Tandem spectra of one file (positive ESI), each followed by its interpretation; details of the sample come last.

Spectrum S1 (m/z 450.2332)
vs [over 50%]:
155.070; 433.206 [C20H33O10+]
s [15 to 50%]:
173.081 [C8H13O4+]; 217.107 [C10H17O5+]; 434.211
m [4 to 15%]:
83.050 [C5H7O+]; 111.044 [C6H7O2+]; 156.074; 389.180 [C18H29O9+]
w [up to 4%]:
218.114; 433.150
Identity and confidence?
Likely 1,4,7,14,17,20-hexaoxacyclohexacosane-8,13,21,26-tetrone, O=C1CCCCC(=O)OCCOCCOC(=O)CCCCC(=O)OCCOCCO1 (C20H32O10, [M+NH4]+). RT 688 s.
Ranked candidates for C20H32O10 [M+NH4]+: 1,4,7,14,17,20-hexaoxacyclohexacosane-8,13,21,26-tetrone, O=C1CCCCC(=O)OCCOCCOC(=O)CCCCC(=O)OCCOCCO1 (0.74); none of these (0.26)

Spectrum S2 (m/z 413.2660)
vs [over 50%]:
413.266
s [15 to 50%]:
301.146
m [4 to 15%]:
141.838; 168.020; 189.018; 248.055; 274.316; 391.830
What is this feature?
Ion formula C24H38NaO4+; adduct and structure open. This scan alone may not settle the call. RT 688 s.

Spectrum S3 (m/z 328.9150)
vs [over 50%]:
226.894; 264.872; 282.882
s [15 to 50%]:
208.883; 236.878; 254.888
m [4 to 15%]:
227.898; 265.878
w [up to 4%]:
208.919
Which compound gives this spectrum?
Reads as inorganic or metal-containing ion. RT 688 s.

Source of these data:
Species: Homo sapiens
Instrument: Q Exactive
Preparation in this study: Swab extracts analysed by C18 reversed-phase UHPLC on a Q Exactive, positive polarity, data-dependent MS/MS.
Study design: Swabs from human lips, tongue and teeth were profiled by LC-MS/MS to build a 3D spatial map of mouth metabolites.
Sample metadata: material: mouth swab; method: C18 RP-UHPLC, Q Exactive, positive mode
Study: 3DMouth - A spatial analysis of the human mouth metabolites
